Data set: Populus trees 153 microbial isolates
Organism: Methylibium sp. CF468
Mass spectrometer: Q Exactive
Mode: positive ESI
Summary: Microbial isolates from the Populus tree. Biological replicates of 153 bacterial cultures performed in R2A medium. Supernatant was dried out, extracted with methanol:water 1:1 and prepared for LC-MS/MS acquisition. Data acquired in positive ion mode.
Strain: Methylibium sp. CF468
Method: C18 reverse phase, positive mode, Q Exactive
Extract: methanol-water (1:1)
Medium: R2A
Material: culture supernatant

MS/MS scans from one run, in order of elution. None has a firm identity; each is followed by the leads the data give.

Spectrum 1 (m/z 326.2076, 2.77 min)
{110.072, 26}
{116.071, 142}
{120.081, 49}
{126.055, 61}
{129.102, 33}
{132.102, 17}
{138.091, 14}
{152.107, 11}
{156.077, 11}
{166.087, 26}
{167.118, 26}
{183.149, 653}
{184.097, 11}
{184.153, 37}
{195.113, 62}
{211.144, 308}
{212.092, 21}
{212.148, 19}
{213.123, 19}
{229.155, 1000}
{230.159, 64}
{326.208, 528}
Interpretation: [M+H]+ of C16H27N3O4; a weak lead is Pro-Pro-Ile, CCC(C)C(NC(=O)C1CCCN1C(=O)C1CCCN1)C(=O)O or something close to it. Confidence 0.51.
Peak formulas, by exact mass: 116.071 C5H10NO2+ | 126.055 C6H8NO2+ | 183.149 C10H19N2O+ | 195.113 C10H15N2O2+ | 211.144 C11H19N2O2+ | 229.155 C11H21N2O3+ loss of C5H7NO | 326.208 precursor
Chance of each structure for C16H27N3O4 [M+H]+: Pro-Ile-Pro, CCC(C)C(NC(=O)C1CCCN1)C(=O)N1CCCC1C(=O)O: 0.20 | Pro-Pro-Ile, CCC(C)C(NC(=O)C1CCCN1C(=O)C1CCCN1)C(=O)O: 0.11 | Pro-Leu-Pro, CC(C)CC(NC(=O)C1CCCN1)C(=O)N1CCCC1C(=O)O: 0.08 | Pro-Pro-Leu, CC(C)CC(NC(=O)C1CCCN1C(=O)C1CCCN1)C(=O)O: 0.05 | none of these: 0.56

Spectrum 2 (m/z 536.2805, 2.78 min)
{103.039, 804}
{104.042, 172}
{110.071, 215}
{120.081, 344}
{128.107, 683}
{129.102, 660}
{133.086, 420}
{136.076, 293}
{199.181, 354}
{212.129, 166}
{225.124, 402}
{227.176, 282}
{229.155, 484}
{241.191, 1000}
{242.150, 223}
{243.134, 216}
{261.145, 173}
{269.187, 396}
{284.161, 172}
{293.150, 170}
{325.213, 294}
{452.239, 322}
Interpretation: Tentative composition C23H42N3O11+. This scan alone may not settle the call. Confidence 0.67.
Peak formulas, by exact mass: 103.039 C4H7O3+ | 110.071 C5H8N3+ | 128.107 C7H14NO+ | 133.086 C6H13O3+ | 199.181 C11H23N2O+ | 212.129 C11H18NO3+ | 225.124 C11H17N2O3+ | 227.176 C12H23N2O2+ | 229.155 C11H21N2O3+ | 241.191 C13H25N2O2+ | 242.150 C11H20N3O3+ | 243.134 C11H19N2O4+ | 261.145 C11H21N2O5+ | 269.187 C14H25N2O3+ | 284.161 C13H22N3O4+ | 293.150 C15H21N2O4+ | 325.213 C17H29N2O4+ | 452.239 C22H34N3O7+ loss of CH8O4

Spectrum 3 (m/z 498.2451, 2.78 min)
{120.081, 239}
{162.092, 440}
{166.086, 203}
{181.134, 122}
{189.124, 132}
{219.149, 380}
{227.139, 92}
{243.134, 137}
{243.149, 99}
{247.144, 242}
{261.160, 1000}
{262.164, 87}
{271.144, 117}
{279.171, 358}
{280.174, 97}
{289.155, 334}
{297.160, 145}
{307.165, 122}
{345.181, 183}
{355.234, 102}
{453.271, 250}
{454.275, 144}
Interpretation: Ion C23H36N3O9+, likely [M+H]+ of C23H35N3O9; structure open. Confidence 0.84.
Peak formulas, by exact mass: 162.092 C10H12NO+ | 166.086 C9H12NO2+ | 181.134 C10H17N2O+ | 189.124 C8H17N2O3+ | 219.149 C13H19N2O+ | 227.139 C11H19N2O3+ | 243.134 C11H19N2O4+ | 243.149 C15H19N2O+ | 247.144 C14H19N2O2+ | 261.160 C15H21N2O2+ | 271.144 C16H19N2O2+ | 279.171 C15H23N2O3+ | 289.155 C16H21N2O3+ | 307.165 C16H23N2O4+ | 345.181 C19H25N2O4+

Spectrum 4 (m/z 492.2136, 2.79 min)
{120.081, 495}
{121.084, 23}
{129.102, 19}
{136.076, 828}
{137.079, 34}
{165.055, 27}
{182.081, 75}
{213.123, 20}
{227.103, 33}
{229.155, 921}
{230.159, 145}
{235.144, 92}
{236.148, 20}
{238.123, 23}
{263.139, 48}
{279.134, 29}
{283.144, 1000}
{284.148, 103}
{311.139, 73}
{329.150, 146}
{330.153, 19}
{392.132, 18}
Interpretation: [M+H]+ of C27H29N3O6; a weak lead is Tyr-Phe-Tyr, NC(Cc1ccc(O)cc1)C(=O)NC(Cc1ccccc1)C(=O)NC(Cc1ccc(O)cc1)C(=O)O or something close to it. Class: Polypeptides. Confidence 0.52.
Peak formulas, by exact mass: 182.081 C9H12NO3+ | 229.155 C11H21N2O3+ | 235.144 C13H19N2O2+ | 263.139 C14H19N2O3+ | 283.144 C17H19N2O2+ | 311.139 C18H19N2O3+ | 329.150 C18H21N2O4+
Chance of each structure for C27H29N3O6 [M+H]+: Tyr-Phe-Tyr, NC(Cc1ccc(O)cc1)C(=O)NC(Cc1ccccc1)C(=O)NC(Cc1ccc(O)cc1)C(=O)O: 0.27 | Phe-Tyr-Tyr, NC(Cc1ccccc1)C(=O)NC(Cc1ccc(O)cc1)C(=O)NC(Cc1ccc(O)cc1)C(=O)O: 0.09 | none of these: 0.64

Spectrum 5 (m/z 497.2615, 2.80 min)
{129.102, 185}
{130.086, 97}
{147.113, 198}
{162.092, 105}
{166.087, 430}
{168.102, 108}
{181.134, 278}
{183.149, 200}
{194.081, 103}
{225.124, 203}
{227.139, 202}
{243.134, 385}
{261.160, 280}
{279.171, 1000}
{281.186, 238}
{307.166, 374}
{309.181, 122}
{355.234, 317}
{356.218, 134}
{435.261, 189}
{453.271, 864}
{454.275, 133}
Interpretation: Tentative composition C23H37N4O8+. This ion alone may not settle the call. Confidence 0.63.
Peak formulas, by exact mass: 130.086 C6H12NO2+ | 147.113 C6H15N2O2+ | 162.092 C10H12NO+ | 166.087 C9H12NO2+ | 168.102 C9H14NO2+ | 181.134 C10H17N2O+ | 183.149 C10H19N2O+ | 194.081 C10H12NO3+ | 225.124 C11H17N2O3+ | 227.139 C11H19N2O3+ | 243.134 C11H19N2O4+ | 261.160 C15H21N2O2+ | 279.171 C15H23N2O3+ | 281.186 C15H25N2O3+ | 307.166 C16H23N2O4+ | 309.181 C16H25N2O4+ | 356.218 C17H30N3O5+ | 435.261 C22H35N4O5+ loss of CH2O3 | 453.271 C22H37N4O6+ loss of CO2

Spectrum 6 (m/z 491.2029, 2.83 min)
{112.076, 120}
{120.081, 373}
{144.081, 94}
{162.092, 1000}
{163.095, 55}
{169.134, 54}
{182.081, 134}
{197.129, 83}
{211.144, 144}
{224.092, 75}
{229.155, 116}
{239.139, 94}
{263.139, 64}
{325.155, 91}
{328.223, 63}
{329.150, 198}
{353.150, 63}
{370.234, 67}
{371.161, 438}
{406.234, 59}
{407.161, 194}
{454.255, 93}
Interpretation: Ion C24H31N2O9+, likely [M+H]+ of C24H30N2O9; structure open. Confidence 0.70.
Peak formulas, by exact mass: 112.076 C6H10NO+ | 144.081 C10H10N+ | 162.092 C10H12NO+ | 169.134 C9H17N2O+ | 182.081 C9H12NO3+ | 197.129 C10H17N2O2+ | 211.144 C11H19N2O2+ | 224.092 C11H14NO4+ | 229.155 C11H21N2O3+ | 239.139 C12H19N2O3+ | 263.139 C14H19N2O3+ | 325.155 C19H21N2O3+ | 329.150 C18H21N2O4+ | 353.150 C20H21N2O4+ | 371.161 C20H23N2O5+ | 407.161 C23H23N2O5+ loss of CH8O4

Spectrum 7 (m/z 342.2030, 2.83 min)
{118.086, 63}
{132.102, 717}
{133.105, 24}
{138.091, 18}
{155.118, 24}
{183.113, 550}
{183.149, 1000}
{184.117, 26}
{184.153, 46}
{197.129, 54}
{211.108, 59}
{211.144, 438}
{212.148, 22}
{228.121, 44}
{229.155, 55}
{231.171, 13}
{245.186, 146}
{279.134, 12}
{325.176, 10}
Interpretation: Ion C16H28N3O5+, likely [M+H]+ of C16H27N3O5; structure open. Confidence 0.80.
Peak formulas, by exact mass: 118.086 C5H12NO2+ | 132.102 C6H14NO2+ | 183.113 C9H15N2O2+ | 183.149 C10H19N2O+ | 197.129 C10H17N2O2+ | 211.108 C10H15N2O3+ | 211.144 C11H19N2O2+ | 229.155 C11H21N2O3+ | 245.186 C12H25N2O3+ loss of C4H3NO2

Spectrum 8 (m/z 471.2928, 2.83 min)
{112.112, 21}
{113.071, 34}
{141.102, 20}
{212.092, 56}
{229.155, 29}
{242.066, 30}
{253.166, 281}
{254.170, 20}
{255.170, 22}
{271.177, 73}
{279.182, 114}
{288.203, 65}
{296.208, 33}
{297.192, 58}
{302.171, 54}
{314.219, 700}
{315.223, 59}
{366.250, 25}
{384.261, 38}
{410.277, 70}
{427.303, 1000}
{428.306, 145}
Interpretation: Losses from the precursor: CO2 to 427.303. No formula scored well. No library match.

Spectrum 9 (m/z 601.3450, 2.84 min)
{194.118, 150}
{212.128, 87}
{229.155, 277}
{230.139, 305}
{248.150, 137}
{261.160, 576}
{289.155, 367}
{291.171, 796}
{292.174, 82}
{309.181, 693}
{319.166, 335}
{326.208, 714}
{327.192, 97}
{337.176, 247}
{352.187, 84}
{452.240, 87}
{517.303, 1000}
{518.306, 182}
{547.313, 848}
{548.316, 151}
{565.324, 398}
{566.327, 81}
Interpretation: Ion C28H49N4O10+, likely [M+H]+ of C28H48N4O10; structure open. Confidence 0.72.
Peak formulas, by exact mass: 194.118 C11H16NO2+ | 212.128 C11H18NO3+ | 229.155 C11H21N2O3+ | 230.139 C11H20NO4+ | 248.150 C11H22NO5+ | 261.160 C15H21N2O2+ | 289.155 C16H21N2O3+ | 291.171 C16H23N2O3+ | 309.181 C16H25N2O4+ | 319.166 C17H23N2O4+ | 326.208 C16H28N3O4+ | 327.192 C16H27N2O5+ | 337.176 C17H25N2O5+ | 352.187 C17H26N3O5+ | 452.240 C22H34N3O7+ | 547.313 C28H43N4O7+ loss of 3 H2O | 565.324 C28H45N4O8+ loss of 2 H2O

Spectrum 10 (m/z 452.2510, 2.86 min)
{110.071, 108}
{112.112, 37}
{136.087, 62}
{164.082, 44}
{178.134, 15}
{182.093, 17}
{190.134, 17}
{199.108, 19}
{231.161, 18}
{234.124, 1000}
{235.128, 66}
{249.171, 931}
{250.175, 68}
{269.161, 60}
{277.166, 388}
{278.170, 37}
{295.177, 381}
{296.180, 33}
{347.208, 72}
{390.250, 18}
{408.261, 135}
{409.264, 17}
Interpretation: Tentative composition C21H34N5O6+. Confidence 0.60.
Peak formulas, by exact mass: 110.071 C5H8N3+ | 164.082 C8H10N3O+ | 234.124 C12H16N3O2+ | 249.171 C13H21N4O+ | 269.161 C12H21N4O3+ | 277.166 C14H21N4O2+ | 295.177 C14H23N4O3+ | 347.208 C18H27N4O3+ | 408.261 C20H34N5O4+ loss of CO2

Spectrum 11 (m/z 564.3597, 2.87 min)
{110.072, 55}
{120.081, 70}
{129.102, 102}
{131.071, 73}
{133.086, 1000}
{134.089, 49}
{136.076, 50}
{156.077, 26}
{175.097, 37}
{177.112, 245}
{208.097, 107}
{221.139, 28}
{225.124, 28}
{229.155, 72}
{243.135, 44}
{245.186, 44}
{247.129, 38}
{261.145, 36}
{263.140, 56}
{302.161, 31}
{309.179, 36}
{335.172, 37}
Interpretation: [M+NH4]+ of C24H50O13, probably dodecaethylene glycol, OCCOCCOCCOCCOCCOCCOCCOCCOCCOCCOCCOCCO. Class: Organooxygen compounds. Confidence 0.81.
Peak formulas, by exact mass: 131.071 C6H11O3+ | 133.086 C6H13O3+ | 177.112 C8H17O4+ | 208.097 C11H14NO3+
Chance of each structure for C24H50O13 [M+NH4]+: dodecaethylene glycol, OCCOCCOCCOCCOCCOCCOCCOCCOCCOCCOCCOCCO: 0.81 | OCCOCCOCCOCCOCCOCCCCOCCOCCOCCOCCOCCOO: 0.04 | none of these: 0.15

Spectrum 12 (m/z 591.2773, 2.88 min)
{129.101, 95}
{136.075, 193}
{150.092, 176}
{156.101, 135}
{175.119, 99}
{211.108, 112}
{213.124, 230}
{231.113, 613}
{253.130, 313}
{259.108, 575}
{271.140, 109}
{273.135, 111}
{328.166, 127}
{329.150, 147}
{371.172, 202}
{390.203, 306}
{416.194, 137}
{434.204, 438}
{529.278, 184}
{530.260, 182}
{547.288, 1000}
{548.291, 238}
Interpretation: Tentative composition C29H44NaO11+. This spectrum alone may not be enough to confirm it.

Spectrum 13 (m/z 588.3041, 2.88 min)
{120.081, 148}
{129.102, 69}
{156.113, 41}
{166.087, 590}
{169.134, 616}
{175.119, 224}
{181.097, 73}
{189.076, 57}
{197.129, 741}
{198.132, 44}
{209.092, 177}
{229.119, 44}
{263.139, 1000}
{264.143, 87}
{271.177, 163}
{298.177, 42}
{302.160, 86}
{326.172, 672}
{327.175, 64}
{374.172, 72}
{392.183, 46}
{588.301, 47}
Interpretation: Likely CC(C)C(NC(=O)C1CCCN1)C(=O)NC(CCC(=O)O)C(=O)N1CCCC1C(=O)NC(Cc1ccccc1)C(=O)O or a close isomer (C29H41N5O8, [M+H]+). Class: Polypeptides. Confidence 0.79.
Peak formulas, by exact mass: 156.113 C7H14N3O+ | 166.087 C9H12NO2+ | 169.134 C9H17N2O+ | 175.119 C6H15N4O2+ | 181.097 C9H13N2O2+ | 189.076 C8H13O5+ | 197.129 C10H17N2O2+ | 209.092 C10H13N2O3+ | 229.119 C10H17N2O4+ | 263.139 C14H19N2O3+ | 271.177 C12H23N4O3+ | 298.177 C14H24N3O4+ | 302.160 C14H24NO6+ | 326.172 C15H24N3O5+ | 374.172 C19H24N3O5+ | 392.183 C19H26N3O6+ | 588.301 precursor
Chance of each structure for C29H41N5O8 [M+H]+: CC(C)C(NC(=O)C1CCCN1)C(=O)NC(CCC(=O)O)C(=O)N1CCCC1C(=O)NC(Cc1ccccc1)C(=O)O: 0.79 | none of these: 0.21

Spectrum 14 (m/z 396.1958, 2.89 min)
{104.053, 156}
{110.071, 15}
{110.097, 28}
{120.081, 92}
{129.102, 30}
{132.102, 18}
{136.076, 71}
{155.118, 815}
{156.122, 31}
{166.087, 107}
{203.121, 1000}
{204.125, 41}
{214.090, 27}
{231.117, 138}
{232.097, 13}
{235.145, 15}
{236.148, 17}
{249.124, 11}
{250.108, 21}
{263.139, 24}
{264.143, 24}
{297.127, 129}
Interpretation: Likely Val-Met-Phe, CSCCC(NC(=O)C(N)C(C)C)C(=O)NC(Cc1ccccc1)C(=O)O or a close isomer (C19H29N3O4S, [M+H]+). Class: Polypeptides. Confidence 0.72.
Peak formulas, by exact mass: 104.053 C4H10NS+ | 155.118 C8H15N2O+ | 166.087 C9H12NO2+ | 203.121 C9H19N2OS+ | 297.127 C14H21N2O3S+ loss of C5H9NO
Chance of each structure for C19H29N3O4S [M+H]+: Val-Met-Phe, CSCCC(NC(=O)C(N)C(C)C)C(=O)NC(Cc1ccccc1)C(=O)O: 0.72 | Met-Val-Phe, CSCCC(N)C(=O)NC(C(=O)NC(Cc1ccccc1)C(=O)O)C(C)C: 0.04 | none of these: 0.24

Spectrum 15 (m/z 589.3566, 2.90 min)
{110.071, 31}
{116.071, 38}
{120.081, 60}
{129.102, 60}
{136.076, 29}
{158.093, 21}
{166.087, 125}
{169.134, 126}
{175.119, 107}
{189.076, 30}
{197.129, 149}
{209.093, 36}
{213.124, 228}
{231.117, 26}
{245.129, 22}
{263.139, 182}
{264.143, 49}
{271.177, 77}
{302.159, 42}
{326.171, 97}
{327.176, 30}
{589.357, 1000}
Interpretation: Ion C26H49N6O9+, likely [M+H]+ of C26H48N6O9; structure open. This scan alone may not settle the call. Confidence 0.83.
Peak formulas, by exact mass: 110.071 C5H8N3+ | 116.071 C5H10NO2+ | 158.093 C6H12N3O2+ | 166.087 C9H12NO2+ | 169.134 C9H17N2O+ | 175.119 C6H15N4O2+ | 189.076 C8H13O5+ | 197.129 C10H17N2O2+ | 209.093 C10H13N2O3+ | 213.124 C10H17N2O3+ | 231.117 C18H15+ | 245.129 C14H17N2O2+ | 263.139 C14H19N2O3+ | 271.177 C12H23N4O3+ | 302.159 C12H22N4O5+• | 326.171 C15H24N3O5+ | 589.357 precursor
Chance of each structure for C26H48N6O9 [M+H]+: CC(=O)N(O)CCCCCNC(=O)CCC(=O)N(O)CCCCCNC(=O)CCC(=O)N(O)CCCCCNC=O: 0.12 | CC(=O)NCCCCN(O)C(=O)CCC(=O)NCCCCCN(O)C(=O)CCC(=O)NCCCCCN(O)C(C)=O (in silico): 0.03 | none of these: 0.85

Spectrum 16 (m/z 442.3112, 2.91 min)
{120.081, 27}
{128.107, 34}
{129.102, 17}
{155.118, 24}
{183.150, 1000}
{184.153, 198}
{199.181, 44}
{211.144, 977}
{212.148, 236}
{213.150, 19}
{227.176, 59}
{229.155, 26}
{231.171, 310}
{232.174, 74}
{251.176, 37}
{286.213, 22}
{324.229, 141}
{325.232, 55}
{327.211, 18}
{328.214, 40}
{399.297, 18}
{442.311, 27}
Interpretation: Candidate ion formulas, none certain: C23H44N3O3S+ (74% of fragment height). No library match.

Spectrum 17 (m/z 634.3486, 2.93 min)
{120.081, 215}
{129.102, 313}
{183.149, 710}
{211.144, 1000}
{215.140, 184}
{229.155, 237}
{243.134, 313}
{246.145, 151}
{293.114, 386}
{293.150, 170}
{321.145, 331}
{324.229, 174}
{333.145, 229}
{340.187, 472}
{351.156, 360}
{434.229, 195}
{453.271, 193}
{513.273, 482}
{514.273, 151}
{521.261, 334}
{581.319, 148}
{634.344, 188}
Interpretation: Candidate ion formulas, none certain: C36H48N3O7+ (95% of fragment height). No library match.

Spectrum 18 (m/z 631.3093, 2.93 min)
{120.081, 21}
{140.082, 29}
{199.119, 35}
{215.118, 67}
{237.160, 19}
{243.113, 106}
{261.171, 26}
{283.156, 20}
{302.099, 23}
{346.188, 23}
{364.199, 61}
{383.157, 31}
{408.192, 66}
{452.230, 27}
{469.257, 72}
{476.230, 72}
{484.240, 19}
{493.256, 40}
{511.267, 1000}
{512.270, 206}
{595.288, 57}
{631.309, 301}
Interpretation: Tentative composition C30H43N6O9+. Confidence 0.67.
Peak formulas, by exact mass: 215.118 C13H15N2O+ | 243.113 C14H15N2O2+ | 408.192 C23H26N3O4+ | 469.257 C24H33N6O4+ | 476.230 C25H34NO8+ | 595.288 C30H39N6O7+ loss of 2 H2O | 631.309 precursor

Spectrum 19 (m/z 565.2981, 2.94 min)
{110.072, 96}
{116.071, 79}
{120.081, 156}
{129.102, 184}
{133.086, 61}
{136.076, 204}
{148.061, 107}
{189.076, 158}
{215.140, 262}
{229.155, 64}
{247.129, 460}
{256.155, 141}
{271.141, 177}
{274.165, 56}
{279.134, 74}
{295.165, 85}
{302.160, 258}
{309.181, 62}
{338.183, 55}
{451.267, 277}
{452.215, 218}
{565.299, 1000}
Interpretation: Ion C26H41N6O8+, likely [M+H]+ of C26H40N6O8; structure open. Confidence 0.75.
Peak formulas, by exact mass: 110.072 C5H8N3+ | 116.071 C5H10NO2+ | 133.086 C6H13O3+ | 148.061 C5H10NO4+ | 189.076 C8H13O5+ | 215.140 C10H19N2O3+ | 229.155 C11H21N2O3+ | 247.129 C10H19N2O5+ | 256.155 C13H22NO4+ | 271.141 C11H19N4O4+ | 274.165 C13H24NO5+ | 279.134 C14H19N2O4+ | 295.165 C15H23N2O4+ | 309.181 C16H25N2O4+ | 338.183 C15H24N5O4+ | 451.267 C21H35N6O5+ | 452.215 C20H30N5O7+ | 565.299 precursor

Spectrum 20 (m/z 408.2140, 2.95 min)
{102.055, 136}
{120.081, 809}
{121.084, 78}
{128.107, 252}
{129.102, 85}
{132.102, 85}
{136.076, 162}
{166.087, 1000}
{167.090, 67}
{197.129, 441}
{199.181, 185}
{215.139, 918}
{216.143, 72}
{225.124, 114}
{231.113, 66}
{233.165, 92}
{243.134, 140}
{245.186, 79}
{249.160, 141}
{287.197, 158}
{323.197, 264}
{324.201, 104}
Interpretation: [M+H]+ of C20H29N3O6; a weak lead is Glu-Leu-Phe, CC(C)CC(NC(=O)C(N)CCC(=O)O)C(=O)NC(Cc1ccccc1)C(=O)O or something close to it. Class: Polypeptides. Confidence 0.52.
Peak formulas, by exact mass: 102.055 C4H8NO2+ | 128.107 C7H14NO+ | 132.102 C6H14NO2+ | 166.087 C9H12NO2+ | 197.129 C10H17N2O2+ | 199.181 C11H23N2O+ | 215.139 C10H19N2O3+ | 225.124 C11H17N2O3+ | 231.113 C13H15N2O2+ | 233.165 C14H21N2O+ | 243.134 C11H19N2O4+ | 245.186 C12H25N2O3+ | 249.160 C14H21N2O2+ | 287.197 C14H27N2O4+ | 323.197 C17H27N2O4+ loss of C3H3NO2
Chance of each structure for C20H29N3O6 [M+H]+: Glu-Leu-Phe, CC(C)CC(NC(=O)C(N)CCC(=O)O)C(=O)NC(Cc1ccccc1)C(=O)O: 0.27 | none of these: 0.73

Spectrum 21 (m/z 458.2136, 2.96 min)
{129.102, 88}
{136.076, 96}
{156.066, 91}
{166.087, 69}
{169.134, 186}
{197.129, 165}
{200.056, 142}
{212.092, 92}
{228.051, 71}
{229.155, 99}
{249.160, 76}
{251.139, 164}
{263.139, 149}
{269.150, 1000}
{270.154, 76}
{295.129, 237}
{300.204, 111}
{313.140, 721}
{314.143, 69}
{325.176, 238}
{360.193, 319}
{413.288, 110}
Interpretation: Ion C20H32N3O9+, likely [M+H]+ of C20H31N3O9; structure open. Confidence 0.72.
Peak formulas, by exact mass: 156.066 C7H10NO3+ | 166.087 C9H12NO2+ | 169.134 C9H17N2O+ | 197.129 C10H17N2O2+ | 200.056 C8H10NO5+ | 212.092 C10H14NO4+ | 228.051 C9H10NO6+ | 229.155 C11H21N2O3+ | 249.160 C14H21N2O2+ | 251.139 C13H19N2O3+ | 263.139 C14H19N2O3+ | 269.150 C13H21N2O4+ | 295.129 C14H19N2O5+ | 313.140 C14H21N2O6+ | 325.176 C16H25N2O5+ | 360.193 C19H26N3O4+ loss of CH6O5

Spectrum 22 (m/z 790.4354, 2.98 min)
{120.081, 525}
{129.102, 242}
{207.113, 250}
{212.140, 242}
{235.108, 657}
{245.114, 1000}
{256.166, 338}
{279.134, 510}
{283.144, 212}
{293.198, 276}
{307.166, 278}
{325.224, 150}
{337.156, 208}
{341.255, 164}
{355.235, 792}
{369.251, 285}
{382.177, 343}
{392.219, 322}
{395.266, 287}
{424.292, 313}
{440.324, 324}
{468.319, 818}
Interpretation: Tentative composition C38H60N7O11+. This spectrum alone may not be enough to confirm it. Confidence 0.52.
Peak formulas, by exact mass: 207.113 C11H15N2O2+ | 212.140 C10H18N3O2+ | 235.108 C12H15N2O3+ | 245.114 C10H17N2O5+ | 256.166 C12H22N3O3+ | 279.134 C14H19N2O4+ | 283.144 C17H19N2O2+ | 293.198 C15H25N4O2+ | 307.166 C16H23N2O4+ | 337.156 C20H21N2O3+ | 341.255 C17H33N4O3+ | 355.235 C17H31N4O4+ | 369.251 C18H33N4O4+ | 395.266 C20H35N4O4+
